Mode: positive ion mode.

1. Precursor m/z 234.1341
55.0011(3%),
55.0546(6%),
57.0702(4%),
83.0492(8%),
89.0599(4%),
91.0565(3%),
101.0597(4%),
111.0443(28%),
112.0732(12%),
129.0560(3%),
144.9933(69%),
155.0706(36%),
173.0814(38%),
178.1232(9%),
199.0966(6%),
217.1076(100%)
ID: [M+NH4]+ of C10H16O5; probably Lactone G (AA-DEG), O=C1CCCCC(=O)OCCOCCO1 or a near isomer. Observed at 10.4 min. Energy setting: 40.
Structure candidates for C10H16O5 [M+NH4]+, most likely first: Lactone G (AA-DEG), O=C1CCCCC(=O)OCCOCCO1 (0.39); 9,10-dimethyl-1,4,7-trioxacycloundecane-8,11-dione, CC1C(=O)OCCOCCOC(=O)C1C (0.03); not listed (0.58)

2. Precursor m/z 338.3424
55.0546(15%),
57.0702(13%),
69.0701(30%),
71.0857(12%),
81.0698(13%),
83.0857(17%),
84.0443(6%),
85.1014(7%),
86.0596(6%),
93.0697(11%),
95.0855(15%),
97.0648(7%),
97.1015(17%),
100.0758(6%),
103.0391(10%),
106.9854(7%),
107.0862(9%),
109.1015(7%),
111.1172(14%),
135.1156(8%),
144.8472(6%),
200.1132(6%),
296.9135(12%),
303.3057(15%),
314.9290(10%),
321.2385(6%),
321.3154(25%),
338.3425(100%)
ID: Fragment formulas: 321.3154 C22H41O+, 97.1015 C7H13+, 83.0857 C6H11+, 69.0701 C5H9+. Probably FA 22:1 amide, C22H43NO, as [M+H]+. Observed at 10.4 min. Energy setting: 40.

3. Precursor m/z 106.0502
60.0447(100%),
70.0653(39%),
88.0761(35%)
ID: Likely SERINE, NC(CO)C(=O)O (C3H7NO3, [M+H]+). Class: Carboxylic acids and derivatives. Observed at 10.4 min. Energy setting: 40.
Structure candidates for C3H7NO3 [M+H]+, most likely first: SERINE, NC(CO)C(=O)O (0.85); not listed (0.15)

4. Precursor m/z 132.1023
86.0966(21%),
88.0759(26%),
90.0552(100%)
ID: Peaks explained: 90.0552 C3H8NO2+, 88.0759 C4H10NO+, 86.0966 C5H12N+. C6H14NO2+; most likely C6H13NO2 as [M+H]+. No structure assigned. Class: Carboxylic acids and derivatives. Observed at 10.5 min. Energy setting: 40.
Structure candidates for C6H13NO2 [M+H]+, most likely first: propan-2-yl (2S)-2-aminopropanoate, CC(C)OC(=O)C(C)N (0.08); 2-(propan-2-ylamino)propanoic acid, CC(C)NC(C)C(=O)O (0.03); not listed (0.89)

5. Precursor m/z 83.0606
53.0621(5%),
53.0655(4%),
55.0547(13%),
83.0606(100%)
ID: Ion formula C4H7N2+; adduct and structure open. Observed at 10.5 min. Energy setting: 40.

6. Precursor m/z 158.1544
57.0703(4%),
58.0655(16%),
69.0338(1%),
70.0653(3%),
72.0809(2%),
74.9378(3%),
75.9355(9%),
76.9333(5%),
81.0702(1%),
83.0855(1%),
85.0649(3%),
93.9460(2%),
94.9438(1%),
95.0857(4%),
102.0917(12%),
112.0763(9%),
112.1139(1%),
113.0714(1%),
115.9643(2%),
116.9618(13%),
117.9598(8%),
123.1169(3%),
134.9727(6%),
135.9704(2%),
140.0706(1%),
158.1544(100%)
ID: Peaks explained: 102.0917 C5H12NO+, 58.0655 C3H8N+, 57.0703 C4H9+. Ion formula probably C9H20NO+. Observed at 10.4 min. Energy setting: 40.

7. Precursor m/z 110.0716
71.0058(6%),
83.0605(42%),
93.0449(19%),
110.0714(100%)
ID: C5H8N3+; most likely C5H7N3 as [M+H]+. No structure assigned. Observed at 10.4 min. Energy setting: 40.
Structure candidates for C5H7N3 [M+H]+, most likely first: 2,3-Diaminopyridine, Nc1cccnc1N (0.40); pyrazin-2-ylmethanamine, NCc1cnccn1 (0.04); not listed (0.56)

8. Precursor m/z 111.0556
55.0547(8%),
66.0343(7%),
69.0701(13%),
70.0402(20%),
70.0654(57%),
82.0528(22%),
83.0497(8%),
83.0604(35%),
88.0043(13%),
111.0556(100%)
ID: C5H7N2O+; most likely C5H6N2O as [M+H]+. No structure assigned. The spectrum may be mixed. Observed at 10.4 min. Energy setting: 40.

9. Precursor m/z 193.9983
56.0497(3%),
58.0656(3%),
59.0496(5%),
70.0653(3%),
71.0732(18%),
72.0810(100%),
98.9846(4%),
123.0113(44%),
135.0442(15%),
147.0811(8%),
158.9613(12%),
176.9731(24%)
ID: CH10NO6P2+; most likely CH6O6P2 as [M+NH4]+. No structure assigned. The spectrum may be mixed. Observed at 10.5 min. Energy setting: 40.

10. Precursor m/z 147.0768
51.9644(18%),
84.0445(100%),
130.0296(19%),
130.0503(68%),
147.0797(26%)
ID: Assigned ions: 130.0503 C5H8NO3+, 84.0445 C4H6NO+. C5H11N2O3+; most likely C5H10N2O3 as [M+H]+. No structure assigned. Class: Carboxylic acids and derivatives. Observed at 10.4 min. Energy setting: 40.
Structure candidates for C5H10N2O3 [M+H]+, most likely first: Glutamine, NC(=O)CCC(N)C(=O)O (0.36); not listed (0.64)

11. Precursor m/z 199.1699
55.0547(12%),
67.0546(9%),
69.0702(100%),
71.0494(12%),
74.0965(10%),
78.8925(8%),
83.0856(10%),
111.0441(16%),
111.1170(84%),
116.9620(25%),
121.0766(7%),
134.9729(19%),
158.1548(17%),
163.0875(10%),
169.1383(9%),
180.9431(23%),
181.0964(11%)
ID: C12H23O2+; most likely C12H22O2 as [M+H]+. No structure assigned. A better scan would help confirm this. The spectrum may be mixed. Observed at 10.4 min. Energy setting: 40.

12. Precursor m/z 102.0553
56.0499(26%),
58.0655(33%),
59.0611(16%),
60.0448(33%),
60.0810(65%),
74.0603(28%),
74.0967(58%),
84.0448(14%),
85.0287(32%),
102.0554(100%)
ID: Peaks explained: 85.0287 C4H5O2+, 84.0448 C4H6NO+, 74.0603 C3H8NO+, 60.0448 C2H6NO+, 58.0655 C3H8N+, 56.0499 C3H6N+. Ion formula C4H8NO2+; adduct and structure open. The spectrum may be mixed. Observed at 10.4 min. Energy setting: 40.

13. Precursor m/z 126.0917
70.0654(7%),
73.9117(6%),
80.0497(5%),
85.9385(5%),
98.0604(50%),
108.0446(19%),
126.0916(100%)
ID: Main product ions: 98.0604 C5H8NO+, 80.0497 C5H6N+, 70.0654 C4H8N+. Ion formula probably C7H12NO+. The spectrum may be mixed. Observed at 10.4 min. Energy setting: 40.
Structure candidates for C7H13NO2 [M+H-H2O]+, most likely first: 1-(3-hydroxypropyl)pyrrolidin-2-one, O=C1CCCN1CCCO (0.27); not listed (0.73)

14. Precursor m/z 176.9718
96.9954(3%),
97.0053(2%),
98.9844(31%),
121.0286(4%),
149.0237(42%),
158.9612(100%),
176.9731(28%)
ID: [M+H]+ of CH6O6P2; a weak lead is Medronic acid, O=P(O)(O)CP(=O)(O)O or something close to it. Class: Organic phosphonic acids and derivatives. Observed at 10.4 min. Energy setting: 40.
Structure candidates for CH6O6P2 [M+H]+, most likely first: Medronic acid, O=P(O)(O)CP(=O)(O)O (0.48); not listed (0.52)

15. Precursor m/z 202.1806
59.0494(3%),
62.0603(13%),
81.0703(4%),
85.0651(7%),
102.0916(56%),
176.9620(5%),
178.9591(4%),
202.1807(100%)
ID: [M+H]+ of C11H23NO2; a weak lead is 4-Hydroxy-1-(2-hydroxyethyl)-2,2,6,6-tetramethylpiperidine, CC1(C)CC(O)CC(C)(C)N1CCO or something close to it. Class: Piperidines. Observed at 10.4 min. Energy setting: 40.
Structure candidates for C11H23NO2 [M+H]+, most likely first: 4-Hydroxy-1-(2-hydroxyethyl)-2,2,6,6-tetramethylpiperidine, CC1(C)CC(O)CC(C)(C)N1CCO (0.38); 1-(2-hydroxyethyl)-2,2,5,6-tetramethylpiperidin-4-ol, CC1C(O)CC(C)(C)N(CCO)C1C (0.04); 1-(2-hydroxyethyl)-2,2,5,5-tetramethylpiperidin-4-ol, CC1(C)CN(CCO)C(C)(C)CC1O (0.04); not listed (0.54)

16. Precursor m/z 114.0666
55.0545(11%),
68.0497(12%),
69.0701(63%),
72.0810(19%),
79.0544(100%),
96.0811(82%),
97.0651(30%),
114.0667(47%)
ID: Ion formula C4H8N3O+; adduct and structure open. Another ion of the same compound would help confirm this. The spectrum may be mixed. Observed at 10.4 min. Energy setting: 40.

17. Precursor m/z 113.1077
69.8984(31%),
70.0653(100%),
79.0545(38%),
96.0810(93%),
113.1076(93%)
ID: C6H13N2+; most likely C6H12N2 as [M+H]+. No structure assigned. Observed at 10.4 min. Energy setting: 40.

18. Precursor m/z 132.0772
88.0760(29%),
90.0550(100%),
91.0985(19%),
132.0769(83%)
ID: C4H10N3O2+; most likely C4H9N3O2 as [M+H]+. No structure assigned. Class: Carboxylic acids and derivatives. The spectrum may be mixed. Observed at 10.4 min. Energy setting: 40.
Structure candidates for C4H9N3O2 [M+H]+, most likely first: Creatine, CN(CC(=O)O)C(=N)N (0.41); 2-carbamimidamidopropanoic acid, CC(NC(=N)N)C(=O)O (0.04); not listed (0.55)

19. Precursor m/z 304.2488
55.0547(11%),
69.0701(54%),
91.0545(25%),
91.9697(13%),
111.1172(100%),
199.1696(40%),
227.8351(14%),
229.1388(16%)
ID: [M+NH4]+ of C16H30O4; probably 2,2,4-Trimethyl-1,3-pentadienol diisobutyrate, CC(C)C(=O)OCC(C)(C)C(OC(=O)C(C)C)C(C)C or a near isomer. Class: Carboxylic acids and derivatives. Observed at 10.4 min. Energy setting: 40.
Structure candidates for C16H30O4 [M+NH4]+, most likely first: 2,2,4-Trimethyl-1,3-pentadienol diisobutyrate, CC(C)C(=O)OCC(C)(C)C(OC(=O)C(C)C)C(C)C (0.44); not listed (0.56)

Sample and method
Acquired on: Thermo Q Exactive HF-X Orbitrap
Method: positive ion data-dependent MS/MS
Run type: pooled QC
Sample: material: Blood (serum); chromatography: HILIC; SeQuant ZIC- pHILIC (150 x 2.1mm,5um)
Study: Aromatic Microbial Metabolite Hippuric Acid Potentiates Pro-Inflammatory Responses in Macrophages through TLR-MyD88 Signaling and Lipid Remodeling - Non-targeted metabolomics of C57BL/6 mice infected with Escherichia coli
